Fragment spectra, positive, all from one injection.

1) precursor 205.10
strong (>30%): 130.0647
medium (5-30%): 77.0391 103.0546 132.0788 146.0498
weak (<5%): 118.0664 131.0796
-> Small ions: 103.0546 C8H7+. RT = 6.4 min

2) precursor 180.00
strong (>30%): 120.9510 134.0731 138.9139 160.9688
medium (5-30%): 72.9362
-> Reads as inorganic or metal-containing ion. A better scan would help confirm this. RT = 6.4 min

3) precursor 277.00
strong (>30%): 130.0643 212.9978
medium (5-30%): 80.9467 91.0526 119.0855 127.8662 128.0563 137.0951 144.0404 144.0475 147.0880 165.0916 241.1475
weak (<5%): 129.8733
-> Reads as inorganic or metal-containing ion. A better scan would help confirm this. RT = 6.4 min

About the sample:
Source: Mus musculus
MS platform: ABI Sciex 5600 TripleTOF
Sample: treatment: none (chow diet); genotype: Ahr knockout (Ahr-/-); material: serum; chromatography: Reversed phase; ACQUITY UPLC BEH C18 (100 x 2.1mm,1.7um)
Dataset: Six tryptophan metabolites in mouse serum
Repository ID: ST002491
